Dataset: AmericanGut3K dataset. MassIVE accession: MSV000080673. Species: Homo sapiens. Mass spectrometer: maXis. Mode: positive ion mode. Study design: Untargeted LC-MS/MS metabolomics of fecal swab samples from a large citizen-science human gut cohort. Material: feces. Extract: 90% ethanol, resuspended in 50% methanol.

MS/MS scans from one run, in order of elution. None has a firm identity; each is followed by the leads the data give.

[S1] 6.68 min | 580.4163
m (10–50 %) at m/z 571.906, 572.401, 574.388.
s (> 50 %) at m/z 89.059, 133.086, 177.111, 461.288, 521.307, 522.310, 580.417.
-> Small ions: 133.086 C6H13O3+, 89.059 C4H9O2+. Often a marker: 133.086 (polyethylene glycol unit), 89.059 (polyethylene glycol unit); isomers are possible. No formula scored well. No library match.

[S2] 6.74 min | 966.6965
w (≤ 10 %) at m/z 113.131, 131.069 [C6H11O3+], 183.210 [C13H27+], 283.180, 496.273 [C22H42NO11+], 545.400.
m (10–50 %) at m/z 89.059 [C4H9O2+], 133.086 [C6H13O3+], 177.113.
s (> 50 %) at m/z 966.692 [C47H100NO18+ (precursor)].
-> Likely formula C47H96O18 ([M+NH4]+, ion C47H100NO18+). A better scan would help confirm this.
Structure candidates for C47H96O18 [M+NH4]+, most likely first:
  CCCCCCCCCCCCCOCCOCCOCCOCCOCCOCCOCCOCCOCCOCCOCCOCCOCCOCCOCCOCCOCCO 24%
  CC(C)CCCCCCCCCCOCCOCCOCCOCCOCCOCCOCCOCCOCCOCCOCCOCCOCCOCCOCCOCCOCCO 9%
  something else 67%

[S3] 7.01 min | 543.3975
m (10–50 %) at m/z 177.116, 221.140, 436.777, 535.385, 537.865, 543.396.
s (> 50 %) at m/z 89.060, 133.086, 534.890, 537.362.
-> Small ions: 89.060 C4H9O2+. Often a marker: 89.060 (polyethylene glycol unit); isomers are possible. No formula scored well. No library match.

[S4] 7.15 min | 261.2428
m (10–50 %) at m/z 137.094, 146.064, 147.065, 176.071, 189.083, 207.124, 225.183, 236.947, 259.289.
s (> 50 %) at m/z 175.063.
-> Ion formula probably C15H33O3+. This ion alone may not settle the call.

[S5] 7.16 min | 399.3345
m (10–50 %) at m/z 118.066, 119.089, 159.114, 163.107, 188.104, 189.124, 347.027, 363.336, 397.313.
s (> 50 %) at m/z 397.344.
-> Small ions: 163.107 C6H15N2O3+. No formula scored well. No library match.

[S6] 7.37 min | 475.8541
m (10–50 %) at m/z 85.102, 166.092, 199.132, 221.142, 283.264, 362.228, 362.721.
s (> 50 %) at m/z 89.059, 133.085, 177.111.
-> Small ions: 89.059 C4H9O2+. Often a marker: 89.059 (polyethylene glycol unit); isomers are possible. No formula scored well. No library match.

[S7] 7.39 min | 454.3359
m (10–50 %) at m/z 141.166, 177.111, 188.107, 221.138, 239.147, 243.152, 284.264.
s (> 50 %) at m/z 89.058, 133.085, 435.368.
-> No formula scored well. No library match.

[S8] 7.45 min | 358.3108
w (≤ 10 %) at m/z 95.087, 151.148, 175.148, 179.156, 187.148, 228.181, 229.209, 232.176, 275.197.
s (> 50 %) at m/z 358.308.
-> Ion formula probably C24H40NO+.

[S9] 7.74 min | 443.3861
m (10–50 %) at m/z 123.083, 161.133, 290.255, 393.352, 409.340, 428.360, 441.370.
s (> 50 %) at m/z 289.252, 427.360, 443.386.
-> Small ions: 161.133 C12H17+. No formula scored well. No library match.

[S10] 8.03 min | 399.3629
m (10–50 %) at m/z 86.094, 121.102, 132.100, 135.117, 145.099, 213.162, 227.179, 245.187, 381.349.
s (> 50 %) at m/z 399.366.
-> Small ions: 135.117 C10H15+, 121.102 C9H13+. No formula scored well. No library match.

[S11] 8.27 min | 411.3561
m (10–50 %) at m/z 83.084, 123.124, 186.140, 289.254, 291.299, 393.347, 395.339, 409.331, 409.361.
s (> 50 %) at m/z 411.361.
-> No formula scored well. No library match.

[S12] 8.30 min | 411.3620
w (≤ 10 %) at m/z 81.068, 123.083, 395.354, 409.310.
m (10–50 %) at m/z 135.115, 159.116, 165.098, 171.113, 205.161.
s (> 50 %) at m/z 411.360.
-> Ion formula probably C29H47O+.

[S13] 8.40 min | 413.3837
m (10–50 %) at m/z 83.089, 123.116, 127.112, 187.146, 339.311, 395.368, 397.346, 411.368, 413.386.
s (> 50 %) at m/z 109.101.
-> Small ions: 127.112 C8H15O+, 109.101 C8H13+. Ranked ion formulas (unconfirmed): C23H49N4O2+, score 0.11. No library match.

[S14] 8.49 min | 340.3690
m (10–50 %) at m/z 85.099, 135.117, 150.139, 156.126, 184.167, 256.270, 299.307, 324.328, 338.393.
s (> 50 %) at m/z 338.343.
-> Small ions: 135.117 C10H15+. No formula scored well. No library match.

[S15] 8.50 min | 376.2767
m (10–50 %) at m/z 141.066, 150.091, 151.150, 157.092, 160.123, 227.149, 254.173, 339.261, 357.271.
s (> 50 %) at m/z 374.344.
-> No formula scored well. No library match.

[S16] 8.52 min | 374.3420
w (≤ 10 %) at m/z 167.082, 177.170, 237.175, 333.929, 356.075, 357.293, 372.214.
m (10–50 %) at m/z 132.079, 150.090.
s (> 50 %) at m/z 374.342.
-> Ion formula probably C25H44NO+.

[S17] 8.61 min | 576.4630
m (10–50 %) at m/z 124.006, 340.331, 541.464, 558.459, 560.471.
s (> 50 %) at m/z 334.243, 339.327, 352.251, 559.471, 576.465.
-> Tentatively Sulfobacin B, CC(C)CCCCCCCCCCCC(=O)NC(CS(=O)(=O)O)C(O)CCCCCCCCCCCC(C)C or a related isomer (C32H65NO5S, [M+H]+).

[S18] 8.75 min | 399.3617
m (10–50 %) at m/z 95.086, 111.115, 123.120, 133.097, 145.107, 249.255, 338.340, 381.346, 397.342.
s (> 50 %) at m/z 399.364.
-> Ion formula probably C28H47O+.

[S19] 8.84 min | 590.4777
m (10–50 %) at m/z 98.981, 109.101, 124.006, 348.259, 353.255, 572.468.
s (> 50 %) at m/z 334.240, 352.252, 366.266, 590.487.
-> Mass differences fit H2O to 572.468. Small ions: 109.101 C8H13+. No formula scored well. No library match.

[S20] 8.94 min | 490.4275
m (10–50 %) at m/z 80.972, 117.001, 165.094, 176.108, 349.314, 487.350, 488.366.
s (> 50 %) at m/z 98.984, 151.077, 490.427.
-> Ion formula probably C31H56NO3+. A better scan would help confirm this. Some main peaks are unassigned, so the spectrum may be mixed.

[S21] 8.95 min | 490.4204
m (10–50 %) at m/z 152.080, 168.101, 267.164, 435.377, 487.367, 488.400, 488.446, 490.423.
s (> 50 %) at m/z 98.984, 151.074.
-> No formula scored well. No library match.

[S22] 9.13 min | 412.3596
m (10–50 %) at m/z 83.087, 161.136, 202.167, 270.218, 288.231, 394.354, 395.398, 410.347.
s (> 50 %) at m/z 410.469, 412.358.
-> No formula scored well. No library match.

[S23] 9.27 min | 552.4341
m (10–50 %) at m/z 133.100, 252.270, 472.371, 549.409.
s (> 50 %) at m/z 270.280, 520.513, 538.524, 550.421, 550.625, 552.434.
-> No formula scored well. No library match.

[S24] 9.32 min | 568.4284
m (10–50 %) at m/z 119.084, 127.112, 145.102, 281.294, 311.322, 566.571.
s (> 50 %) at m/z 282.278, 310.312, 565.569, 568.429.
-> Small ions: 127.112 C8H15O+. No formula scored well. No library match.

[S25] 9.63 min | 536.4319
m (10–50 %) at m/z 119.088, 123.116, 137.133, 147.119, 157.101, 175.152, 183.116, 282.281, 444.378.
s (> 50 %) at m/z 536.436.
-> Small ions: 157.101 C12H13+, 137.133 C10H17+, 123.116 C9H15+. No formula scored well. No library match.

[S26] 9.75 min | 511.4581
w (≤ 10 %) at m/z 107.088, 508.810.
m (10–50 %) at m/z 131.073 [C9H9N+•], 215.172, 254.244, 508.587, 509.508, 509.579, 511.455.
s (> 50 %) at m/z 144.081 [C10H10N+].
-> Likely tryptamine-C24:0, CCCCCCCCCCCCCCCCCCCCCCCC(=O)NCCc1c[nH]c2ccccc12 or a close isomer (C34H58N2O, [M+H]+). A better scan would help confirm this.
Structure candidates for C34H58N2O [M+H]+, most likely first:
  tryptamine-C24:0, CCCCCCCCCCCCCCCCCCCCCCCC(=O)NCCc1c[nH]c2ccccc12 74%
  N-(2-indol-1-ylethyl)tetracosanamide, CCCCCCCCCCCCCCCCCCCCCCCC(=O)NCCn1ccc2ccccc21 5%
  something else 21%

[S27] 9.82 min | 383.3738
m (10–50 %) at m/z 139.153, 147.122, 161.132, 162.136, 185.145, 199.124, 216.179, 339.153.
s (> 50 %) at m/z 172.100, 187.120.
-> Small ions: 161.132 C12H17+. No formula scored well. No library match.

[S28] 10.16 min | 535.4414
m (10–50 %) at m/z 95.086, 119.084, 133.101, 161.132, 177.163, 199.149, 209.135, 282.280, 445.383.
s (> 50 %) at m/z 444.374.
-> Small ions: 161.132 C12H17+, 133.101 C10H13+, 95.086 C7H11+. No formula scored well. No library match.

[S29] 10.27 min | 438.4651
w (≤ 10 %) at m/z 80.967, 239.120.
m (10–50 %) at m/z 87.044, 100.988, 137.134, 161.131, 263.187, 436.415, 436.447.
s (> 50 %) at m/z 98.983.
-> Small ions: 87.044 C4H7O2+. No formula scored well. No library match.
